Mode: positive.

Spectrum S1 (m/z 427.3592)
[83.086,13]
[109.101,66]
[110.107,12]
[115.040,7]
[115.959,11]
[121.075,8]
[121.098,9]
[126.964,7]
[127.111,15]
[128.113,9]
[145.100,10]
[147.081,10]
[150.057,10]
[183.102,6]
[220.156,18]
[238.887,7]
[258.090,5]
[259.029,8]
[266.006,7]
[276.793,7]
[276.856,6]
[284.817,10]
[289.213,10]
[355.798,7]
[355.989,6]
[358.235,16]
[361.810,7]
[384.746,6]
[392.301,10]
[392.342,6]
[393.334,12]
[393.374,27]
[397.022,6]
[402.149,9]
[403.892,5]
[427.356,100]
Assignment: Tentative composition C29H47O2+. A better scan would help confirm this. Elutes at 685 s.

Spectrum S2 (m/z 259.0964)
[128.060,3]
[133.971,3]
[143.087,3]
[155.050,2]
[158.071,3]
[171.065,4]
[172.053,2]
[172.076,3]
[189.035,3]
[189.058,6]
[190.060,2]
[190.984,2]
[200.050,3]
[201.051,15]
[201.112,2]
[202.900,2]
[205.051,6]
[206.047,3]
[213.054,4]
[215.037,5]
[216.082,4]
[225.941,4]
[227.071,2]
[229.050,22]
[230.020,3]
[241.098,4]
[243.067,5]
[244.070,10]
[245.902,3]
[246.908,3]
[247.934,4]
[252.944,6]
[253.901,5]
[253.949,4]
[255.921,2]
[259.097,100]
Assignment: The ion is C15H15O4+. Elutes at 660 s.

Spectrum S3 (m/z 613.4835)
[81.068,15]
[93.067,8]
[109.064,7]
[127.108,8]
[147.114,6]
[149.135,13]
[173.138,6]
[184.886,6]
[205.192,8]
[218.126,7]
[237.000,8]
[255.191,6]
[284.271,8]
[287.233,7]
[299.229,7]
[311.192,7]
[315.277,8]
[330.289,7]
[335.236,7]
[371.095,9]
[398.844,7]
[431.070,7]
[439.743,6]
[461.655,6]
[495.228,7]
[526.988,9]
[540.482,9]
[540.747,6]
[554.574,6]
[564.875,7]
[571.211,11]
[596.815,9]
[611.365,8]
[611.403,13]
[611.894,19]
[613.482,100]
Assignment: The ion is C39H65O5+. A better scan would help confirm this. Elutes at 674 s.

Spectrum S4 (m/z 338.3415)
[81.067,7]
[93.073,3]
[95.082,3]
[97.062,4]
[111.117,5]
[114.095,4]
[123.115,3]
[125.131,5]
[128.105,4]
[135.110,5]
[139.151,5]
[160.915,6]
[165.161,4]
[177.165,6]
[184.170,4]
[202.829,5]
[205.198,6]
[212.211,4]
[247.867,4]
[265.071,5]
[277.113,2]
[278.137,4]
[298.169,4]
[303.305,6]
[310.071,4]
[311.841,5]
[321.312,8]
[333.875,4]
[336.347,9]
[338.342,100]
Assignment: Tentative composition C22H44NO+. Elutes at 680 s.

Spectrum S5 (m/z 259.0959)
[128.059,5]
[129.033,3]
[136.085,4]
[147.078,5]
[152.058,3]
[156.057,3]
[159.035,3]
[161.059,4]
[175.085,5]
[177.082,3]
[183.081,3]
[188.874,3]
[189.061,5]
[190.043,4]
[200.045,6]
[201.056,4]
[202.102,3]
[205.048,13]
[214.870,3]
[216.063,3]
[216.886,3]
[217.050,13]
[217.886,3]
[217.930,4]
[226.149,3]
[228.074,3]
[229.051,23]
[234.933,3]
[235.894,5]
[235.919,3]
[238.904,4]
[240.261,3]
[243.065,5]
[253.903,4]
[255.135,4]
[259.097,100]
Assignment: The ion is C15H15O4+. Elutes at 667 s.

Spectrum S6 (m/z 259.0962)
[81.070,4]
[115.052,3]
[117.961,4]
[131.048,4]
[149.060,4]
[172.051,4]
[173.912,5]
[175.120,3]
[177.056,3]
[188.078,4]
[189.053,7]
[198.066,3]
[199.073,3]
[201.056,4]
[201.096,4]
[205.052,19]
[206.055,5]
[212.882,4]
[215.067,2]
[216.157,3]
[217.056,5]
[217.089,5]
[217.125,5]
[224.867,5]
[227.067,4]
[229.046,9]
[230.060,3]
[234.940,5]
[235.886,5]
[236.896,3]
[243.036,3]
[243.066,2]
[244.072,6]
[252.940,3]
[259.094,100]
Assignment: Tentative composition C15H15O4+. Elutes at 678 s.

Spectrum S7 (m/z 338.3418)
[81.070,1] [C6H9+]
[83.087,2]
[84.089,1]
[86.059,1] [C4H8NO+]
[93.069,1] [C7H9+]
[95.086,2] [C7H11+]
[97.064,1] [C6H9O+]
[97.102,4] [C7H13+]
[109.101,3] [C8H13+]
[111.078,2]
[111.117,1] [C8H15+]
[114.091,2] [C6H12NO+]
[121.101,2] [C9H13+]
[123.118,1] [C9H15+]
[125.097,1]
[128.108,1] [C7H14NO+]
[135.116,2] [C10H15+]
[137.129,1]
[139.111,2] [C9H15O+]
[142.122,1] [C8H16NO+]
[149.131,1] [C11H17+]
[156.138,1] [C9H18NO+]
[163.149,1]
[170.157,1]
[184.171,2]
[198.185,1] [C12H24NO+]
[212.198,2]
[226.215,1] [C14H28NO+]
[240.233,1] [C15H30NO+ (C7H14 lost)]
[254.249,1] [C16H32NO+ (C6H12 lost)]
[268.260,1]
[282.280,1] [C18H36NO+ (C4H8 lost)]
[303.304,5] [C22H39+ (H2O + NH3 lost)]
[321.316,14] [C22H41O+ (NH3 lost)]
[322.316,2]
[338.342,100] [C22H44NO+ precursor]
Assignment: Tentatively the lipid FA 22:1 amide (C22H43NO, [M+H]+). Confidence 0.51. Elutes at 682 s.

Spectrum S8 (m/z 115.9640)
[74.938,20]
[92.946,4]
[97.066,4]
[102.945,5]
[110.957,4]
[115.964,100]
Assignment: Likely inorganic or metal-containing ion. A better scan would help confirm this. Confidence 0.76. Elutes at 663 s.

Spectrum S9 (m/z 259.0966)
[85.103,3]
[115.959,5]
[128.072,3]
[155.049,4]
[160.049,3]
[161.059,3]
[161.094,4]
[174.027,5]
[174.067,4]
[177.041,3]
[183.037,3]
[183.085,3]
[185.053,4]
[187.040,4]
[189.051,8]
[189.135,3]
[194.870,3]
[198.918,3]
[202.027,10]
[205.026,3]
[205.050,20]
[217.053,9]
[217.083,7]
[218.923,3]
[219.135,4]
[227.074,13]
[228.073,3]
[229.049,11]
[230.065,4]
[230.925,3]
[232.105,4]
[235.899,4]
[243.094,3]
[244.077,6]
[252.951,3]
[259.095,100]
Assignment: The ion is C15H15O4+. Elutes at 662 s.

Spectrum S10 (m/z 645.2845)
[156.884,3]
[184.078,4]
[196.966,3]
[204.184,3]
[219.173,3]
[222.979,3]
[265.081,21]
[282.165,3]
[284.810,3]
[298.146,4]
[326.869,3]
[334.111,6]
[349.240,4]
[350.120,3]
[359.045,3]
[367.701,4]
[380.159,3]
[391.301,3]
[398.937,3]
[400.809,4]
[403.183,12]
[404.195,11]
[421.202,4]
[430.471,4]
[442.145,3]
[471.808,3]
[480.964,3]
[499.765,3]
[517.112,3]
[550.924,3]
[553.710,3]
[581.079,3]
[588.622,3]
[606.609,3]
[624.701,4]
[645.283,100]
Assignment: The ion is C39H42NaO7+. This ion alone may not settle the call. Elutes at 665 s.

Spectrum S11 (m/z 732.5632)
[80.949,5]
[108.057,6]
[163.906,5]
[239.139,6]
[262.253,16] [C18H32N+]
[263.237,13] [C18H31O+]
[267.062,4]
[280.268,17]
[281.258,5]
[298.280,12]
[305.151,6] [C21H21O2+]
[310.271,5] [C19H36NO2+]
[313.150,5] [C12H25O9+]
[334.262,5]
[364.155,5]
[382.196,6]
[404.814,4]
[410.014,5]
[436.132,5]
[460.768,5]
[534.492,10] [C34H64NO3+]
[552.501,74] [C34H66NO4+]
[553.512,13]
[555.504,4]
[568.879,5]
[570.510,100] [C34H68NO5+]
[571.519,33]
[585.095,8]
[606.723,12]
[636.638,7]
[644.644,6]
[650.238,4]
[657.514,4]
[680.611,4]
[729.007,16]
[729.517,6]
Assignment: Probably HexCer 34:1;O4, C40H77NO10, as [M+H]+. Confidence 0.74. Elutes at 674 s.

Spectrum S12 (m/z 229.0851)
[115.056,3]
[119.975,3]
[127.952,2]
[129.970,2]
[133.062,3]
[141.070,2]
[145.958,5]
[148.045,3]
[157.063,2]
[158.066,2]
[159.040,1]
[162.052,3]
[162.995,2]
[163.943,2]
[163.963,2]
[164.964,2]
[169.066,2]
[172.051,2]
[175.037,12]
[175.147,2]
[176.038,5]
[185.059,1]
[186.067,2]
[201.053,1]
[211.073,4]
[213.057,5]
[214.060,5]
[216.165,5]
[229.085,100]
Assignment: Tentative composition C14H13O3+. Elutes at 683 s.

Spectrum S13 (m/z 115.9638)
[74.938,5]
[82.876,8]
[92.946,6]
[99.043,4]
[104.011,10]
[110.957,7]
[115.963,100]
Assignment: Likely inorganic or metal-containing ion. Confidence 0.80. Elutes at 661 s.

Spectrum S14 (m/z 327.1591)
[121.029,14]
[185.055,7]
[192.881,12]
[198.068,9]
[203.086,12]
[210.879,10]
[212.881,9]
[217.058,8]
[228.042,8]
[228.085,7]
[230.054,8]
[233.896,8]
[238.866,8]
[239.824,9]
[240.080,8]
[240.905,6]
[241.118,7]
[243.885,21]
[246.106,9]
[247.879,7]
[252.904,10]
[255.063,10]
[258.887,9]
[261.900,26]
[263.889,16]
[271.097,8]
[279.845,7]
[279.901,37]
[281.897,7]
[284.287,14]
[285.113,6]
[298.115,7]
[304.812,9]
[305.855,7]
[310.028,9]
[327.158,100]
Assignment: Tentative composition C20H23O4+. Elutes at 676 s.

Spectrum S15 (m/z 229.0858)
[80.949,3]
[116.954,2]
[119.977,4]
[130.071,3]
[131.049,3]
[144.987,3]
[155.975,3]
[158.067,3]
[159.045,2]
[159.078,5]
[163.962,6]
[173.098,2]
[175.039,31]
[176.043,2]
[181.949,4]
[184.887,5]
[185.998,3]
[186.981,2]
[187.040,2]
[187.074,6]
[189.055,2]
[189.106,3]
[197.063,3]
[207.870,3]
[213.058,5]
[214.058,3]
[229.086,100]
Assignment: The ion is C14H13O3+. Elutes at 684 s.

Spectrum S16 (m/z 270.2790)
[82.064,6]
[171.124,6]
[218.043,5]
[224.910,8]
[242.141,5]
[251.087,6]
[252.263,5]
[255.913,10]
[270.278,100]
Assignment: The ion is C17H36NO+. A better scan would help confirm this. Elutes at 666 s.

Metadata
Source: Citrus sinensis
Mass spectrometer: maXis 4G
Study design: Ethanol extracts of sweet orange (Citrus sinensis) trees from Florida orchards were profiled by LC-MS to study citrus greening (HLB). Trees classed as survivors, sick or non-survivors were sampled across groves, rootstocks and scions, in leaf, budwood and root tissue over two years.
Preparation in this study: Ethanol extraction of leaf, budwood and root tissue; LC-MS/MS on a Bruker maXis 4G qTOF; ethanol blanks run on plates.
This injection: strain: Parson Brown scion; genotype: rootstock Sour Orange; extract: ethanol; health: Sick; setting: orchard grove; material: Roots; disease rating: 3.5
Title: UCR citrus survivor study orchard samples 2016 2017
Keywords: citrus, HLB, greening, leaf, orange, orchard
